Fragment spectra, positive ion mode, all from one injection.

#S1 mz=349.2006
	349.1989: 100.0 C20H29O5+ (precursor)
	158.0727: 89.1 C11H10O+•
	167.0704: 85.9 C9H11O3+
	238.9886: 72.9
	81.0705: 61.8 C6H9+
	331.1903: 49.1 C20H27O4+ (loss of H2O)
	107.0859: 44.6 C8H11+
	119.0858: 43.5 C9H11+
	195.0654: 42.5 C10H11O4+
	121.1012: 41.4
	95.0860: 39.9 C7H11+
	109.1015: 39.8 C8H13+
	133.1012: 39.1
	213.0754: 36.3 C10H13O5+
	271.1696: 35.8 C18H23O2+ (loss of C2H6O3)
	137.0961: 35.4 C9H13O+
	145.1010: 33.7
	159.1169: 30.5 C12H15+
	105.0703: 29.4 C8H9+
	149.0962: 29.2
	289.1800: 28.9 C18H25O3+ (loss of C2H4O2)
	93.0703: 27.8 C7H9+
	83.0861: 27.4 C6H11+
	111.0807: 25.5 C7H11O+
	161.0964: 25.2
	331.2269: 25.0
	135.0807: 24.2
	183.1165: 24.1 C14H15+
C20H29O5+; most likely C20H28O5 as [M+H]+. No structure assigned. Observed at 9.8 min.

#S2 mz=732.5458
	117.0913: 100.0 C6H13O2+
	175.1329: 40.0 C9H19O3+
	115.0758: 17.8 C6H11O2+
	233.1748: 17.5 C12H25O4+
	97.0655: 7.0 C6H9O+
	99.0809: 5.6 C6H11O+
	87.0446: 5.4 C4H7O2+
	184.0735: 5.3
	81.0705: 4.9 C6H9+
	95.0498: 4.9 C6H7O+
	119.0860: 4.2 C9H11+
	101.0967: 4.1 C6H13O+
	145.1012: 3.8
	163.1116: 3.7
	95.0861: 3.6
	133.1011: 3.3
	161.0970: 3.2
	121.1012: 3.0
	109.1017: 3.0
	171.1380: 2.9
	135.1168: 2.7
	107.0859: 2.7
	109.0652: 2.7
	239.1434: 2.7
	149.0964: 2.6
	159.1172: 2.6
	291.2165: 2.6
	203.1058: 2.4
[M+NH4]+ of C36H74O13; best candidate, uncertain: PPG (12), CC(O)COC(C)COC(C)COC(C)COC(C)COC(C)COC(C)COC(C)COC(C)COC(C)COC(C)COC(C)CO. Likely class: Organooxygen compounds. Observed at 9.8 min.
Chance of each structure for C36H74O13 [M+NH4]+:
- PPG (12), CC(O)COC(C)COC(C)COC(C)COC(C)COC(C)COC(C)COC(C)COC(C)COC(C)COC(C)COC(C)CO 0.66
- OCCCOCCCOCCCOCCCOCCCOCCCOCCCOCCCOCCCOCCCOCCCOCCCO 0.05
- other 0.29

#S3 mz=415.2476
	234.1124: 100.0
	173.0961: 82.5
	415.2476: 80.4 C25H35O5+ (precursor)
	119.0858: 64.2 C9H11+
	397.2397: 37.0
	107.0859: 34.0 C8H11+
	133.1013: 30.8
	95.0860: 30.2 C7H11+
	121.1012: 28.6
	145.1010: 27.9
	149.0596: 26.6 C9H9O2+
	159.1168: 25.6 C12H15+
	93.0704: 25.0 C7H9+
	161.0957: 23.8
	149.0959: 23.5
	109.1016: 22.2 C8H13+
	135.0805: 20.4
	81.0704: 19.7 C6H9+
	147.1165: 19.5 C11H15+
	105.0706: 19.1 C8H9+
	157.1014: 19.1 C12H13+
	121.0650: 17.7 C8H9O+
	123.0802: 16.7
	189.1275: 16.3 C13H17O+
	109.0652: 16.3 C7H9O+
	137.0960: 16.2 C9H13O+
	135.1167: 16.2 C10H15+
	95.0496: 16.1 C6H7O+
Ion formula C25H35O5+; adduct and structure open. Observed at 9.8 min.

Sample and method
Source given for the study: environmental samples
Mass spectrometer: Q Exactive
Study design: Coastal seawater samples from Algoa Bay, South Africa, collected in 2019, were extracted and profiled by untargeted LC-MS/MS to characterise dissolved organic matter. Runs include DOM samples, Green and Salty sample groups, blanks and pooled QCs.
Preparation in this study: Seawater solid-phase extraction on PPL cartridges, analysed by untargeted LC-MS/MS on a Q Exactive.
Extract: PPL solid-phase extraction
Material: coastal sea water DOM
Dataset: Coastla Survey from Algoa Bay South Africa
